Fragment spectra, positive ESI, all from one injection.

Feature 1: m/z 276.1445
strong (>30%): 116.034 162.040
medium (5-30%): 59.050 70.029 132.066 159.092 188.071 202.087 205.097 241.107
Best ion formula, uncertain: C12H22NO6+. A better scan would help confirm this. Observed at 2.0 min.
Peak formulas, by exact mass: 241.107: C12H17O5+ loss of H2O + NH3 | 188.071: C11H10NO2+ loss of CH12O4 | 162.040: C5H8NO5+ | 132.066: C5H10NO3+ | 116.034: C4H6NO3+ | 70.029: C3H4NO+ | 59.050: C3H7O+

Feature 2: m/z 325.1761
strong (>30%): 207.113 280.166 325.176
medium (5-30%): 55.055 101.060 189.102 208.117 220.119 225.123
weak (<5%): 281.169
Best ion formula, uncertain: C16H25N2O5+. This ion alone may not settle the call. Observed at 2.0 min.
Peak formulas, by exact mass: 325.176: precursor | 225.123: C11H17N2O3+ | 207.113: C11H15N2O2+ | 189.102: C11H13N2O+ | 101.060: C5H9O2+ | 55.055: C4H7+

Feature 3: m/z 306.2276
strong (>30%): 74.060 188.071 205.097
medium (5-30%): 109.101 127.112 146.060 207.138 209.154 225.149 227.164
Best ion formula, uncertain: C15H32NO5+. A better scan would help confirm this. Observed at 2.1 min.

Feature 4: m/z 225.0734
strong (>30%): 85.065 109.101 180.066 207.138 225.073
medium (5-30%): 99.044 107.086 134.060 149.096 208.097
Best ion formula, uncertain: C9H14NaO5+. Observed at 2.1 min.
Peak formulas, by exact mass: 225.073: precursor | 107.086: C8H11+ | 99.044: C5H7O2+ | 85.065: C5H9O+

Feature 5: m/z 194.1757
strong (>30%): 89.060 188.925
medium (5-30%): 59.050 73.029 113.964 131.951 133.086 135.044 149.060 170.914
Unknown. Observed at 1.9 min.

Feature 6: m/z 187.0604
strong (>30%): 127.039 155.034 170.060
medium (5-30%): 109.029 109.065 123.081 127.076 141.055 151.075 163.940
Ion C8H11O5+, likely [M+H]+ of C8H10O5; structure open. Observed at 2.0 min.
Peak formulas, by exact mass: 155.034: C7H7O4+ loss of CH4O | 141.055: C7H9O3+ loss of CH2O2 | 127.039: C6H7O3+ loss of C2H4O2 | 109.065: C7H9O+ loss of CH2O4 | 109.029: C6H5O2+ loss of C2H6O3
Ranked candidates for C8H10O5 [M+H]+: methyl 2-(3-methoxy-5-oxo-2H-furan-2-yl)acetate, COC(=O)CC1OC(=O)C=C1OC, p=14% | methyl 4-methoxy-2-methyl-5-oxo-2H-furan-3-carboxylate, COC(=O)C1=C(OC)C(=O)OC1C, p=3% | other, p=83%

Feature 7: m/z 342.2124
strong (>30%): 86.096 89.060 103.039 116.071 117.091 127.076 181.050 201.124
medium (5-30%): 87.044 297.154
The ion is C14H32NO8+. A better scan would help confirm this. Observed at 2.0 min.
Peak formulas, by exact mass: 297.154: C12H25O8+ loss of C2H7N | 181.050: C9H9O4+ | 127.076: C7H11O2+ | 117.091: C6H13O2+ | 103.039: C4H7O3+ | 89.060: C4H9O2+ | 87.044: C4H7O2+

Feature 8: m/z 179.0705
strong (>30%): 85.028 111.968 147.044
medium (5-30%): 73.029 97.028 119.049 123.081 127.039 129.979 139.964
Losses from the precursor: CH4O to 147.044, C2H4O2 to 119.049. Low-mass fragments fit 127.039 C6H7O3+, 123.081 C8H11O+, 97.028 C5H5O2+, 85.028 C4H5O2+, 73.029 C3H5O2+. Observed at 2.1 min.

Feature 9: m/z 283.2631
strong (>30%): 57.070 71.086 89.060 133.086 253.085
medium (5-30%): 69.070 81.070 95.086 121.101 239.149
Low-mass fragments fit 95.086 C7H11+, 89.060 C4H9O2+, 81.070 C6H9+, 71.086 C5H11+, 69.070 C5H9+, 57.070 C4H9+. Often a marker: 89.060 (polyethylene glycol unit); isomers are possible. Observed at 2.0 min.

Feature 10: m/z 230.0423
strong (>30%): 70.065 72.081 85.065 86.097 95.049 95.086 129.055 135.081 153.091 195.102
Best ion formula, uncertain: C10H9NNaO4+. This ion alone may not settle the call. Some main peaks are unassigned, so the spectrum may be mixed. Observed at 2.0 min.

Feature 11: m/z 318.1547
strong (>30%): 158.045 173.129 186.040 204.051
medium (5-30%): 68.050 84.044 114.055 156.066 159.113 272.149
Best ion formula, uncertain: C14H24NO7+. Observed at 2.0 min.
Peak formulas, by exact mass: 272.149: C13H22NO5+ loss of CH2O2 | 204.051: C7H10NO6+ | 186.040: C7H8NO5+ | 158.045: C6H8NO4+ | 156.066: C7H10NO3+ | 114.055: C5H8NO2+ | 84.044: C4H6NO+ | 68.050: C4H6N+

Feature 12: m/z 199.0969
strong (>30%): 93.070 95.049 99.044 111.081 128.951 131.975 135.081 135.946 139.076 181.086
The ion is C10H15O4+. Observed at 2.0 min.
Peak formulas, by exact mass: 181.086: C10H13O3+ loss of H2O | 139.076: C8H11O2+ loss of C2H4O2 | 135.081: C9H11O+ loss of CH2O2 + H2O | 111.081: C7H11O+ loss of C3H4O3 | 99.044: C5H7O2+ | 95.049: C6H7O+ | 93.070: C7H9+
Ranked candidates for C10H14O4 [M+H]+: 1-(2-methyl-5-oxooxolan-2-yl)pentane-1,4-dione, CC(=O)CCC(=O)C1(C)CCC(=O)O1, p=14% | other, p=86%

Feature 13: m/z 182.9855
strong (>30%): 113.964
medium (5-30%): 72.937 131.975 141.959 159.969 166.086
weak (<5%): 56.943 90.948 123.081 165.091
Likely inorganic or metal-containing ion. Observed at 2.0 min.

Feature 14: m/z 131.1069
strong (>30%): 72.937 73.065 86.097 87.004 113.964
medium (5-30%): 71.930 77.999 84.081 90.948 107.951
Low-mass fragments fit 86.097 C5H12N+, 84.081 C5H10N+, 73.065 C4H9O+. Often a marker: 86.097 (leucine or isoleucine immonium); isomers are possible. Observed at 1.9 min.

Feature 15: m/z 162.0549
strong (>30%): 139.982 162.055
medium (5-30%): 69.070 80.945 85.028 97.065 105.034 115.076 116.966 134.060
Best ion formula, uncertain: C9H8NO2+. Some main peaks are unassigned, so the spectrum may be mixed. Observed at 2.0 min.

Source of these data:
Organism or sample type: Homo sapiens
Mass spectrometer: Q Exactive
Study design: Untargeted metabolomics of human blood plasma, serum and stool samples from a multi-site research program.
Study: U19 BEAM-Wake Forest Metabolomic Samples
